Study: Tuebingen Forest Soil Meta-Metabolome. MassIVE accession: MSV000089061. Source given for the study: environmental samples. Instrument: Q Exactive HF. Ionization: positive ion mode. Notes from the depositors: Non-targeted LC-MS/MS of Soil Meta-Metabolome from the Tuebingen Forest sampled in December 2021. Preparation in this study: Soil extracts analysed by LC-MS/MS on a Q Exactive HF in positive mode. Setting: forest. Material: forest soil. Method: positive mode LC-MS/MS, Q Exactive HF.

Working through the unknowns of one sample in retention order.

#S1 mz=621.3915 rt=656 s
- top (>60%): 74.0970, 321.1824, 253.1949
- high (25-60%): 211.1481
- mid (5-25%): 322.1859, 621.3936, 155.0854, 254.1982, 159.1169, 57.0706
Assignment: Small ions: 159.1169 C12H15+, 155.0854 C12H11+, 74.0970 C4H12N+.

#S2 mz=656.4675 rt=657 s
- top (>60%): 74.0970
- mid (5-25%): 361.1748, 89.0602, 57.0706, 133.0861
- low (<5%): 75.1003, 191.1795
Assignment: Small ions: 89.0602 C4H9O2+, 74.0970 C4H12N+.

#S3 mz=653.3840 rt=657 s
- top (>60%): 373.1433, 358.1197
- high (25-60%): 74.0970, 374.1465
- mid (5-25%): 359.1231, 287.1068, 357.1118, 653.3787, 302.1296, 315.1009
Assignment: Small ions: 74.0970 C4H12N+.

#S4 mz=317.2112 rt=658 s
- top (>60%): 299.2004 [C20H27O2+ (H2O lost)]
- mid (5-25%): 300.2041, 317.2113 [C20H29O3+ precursor]
- low (<5%): 74.0968, 149.0958 [C10H13O+]
Assignment: Likely formula C20H28O3 ([M+H]+, ion C20H29O3+).

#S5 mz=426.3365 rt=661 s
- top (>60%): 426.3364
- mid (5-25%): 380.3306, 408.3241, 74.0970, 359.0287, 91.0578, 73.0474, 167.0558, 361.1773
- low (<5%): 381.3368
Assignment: Best ion formula, uncertain: C28H44NO2+.

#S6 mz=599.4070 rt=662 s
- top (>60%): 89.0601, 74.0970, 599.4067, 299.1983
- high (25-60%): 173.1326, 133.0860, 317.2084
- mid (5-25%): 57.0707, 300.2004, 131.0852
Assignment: Small ions: 173.1326 C13H17+, 89.0601 C4H9O2+, 74.0970 C4H12N+.

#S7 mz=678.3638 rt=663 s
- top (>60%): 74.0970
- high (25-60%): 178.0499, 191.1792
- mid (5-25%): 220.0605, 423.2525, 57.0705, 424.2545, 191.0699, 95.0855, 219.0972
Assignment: Small ions: 95.0855 C7H11+, 74.0970 C4H12N+.

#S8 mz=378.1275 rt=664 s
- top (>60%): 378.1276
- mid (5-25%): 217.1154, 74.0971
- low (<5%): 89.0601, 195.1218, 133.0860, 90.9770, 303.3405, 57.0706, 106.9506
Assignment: Small ions: 89.0601 C4H9O2+, 74.0971 C4H12N+.
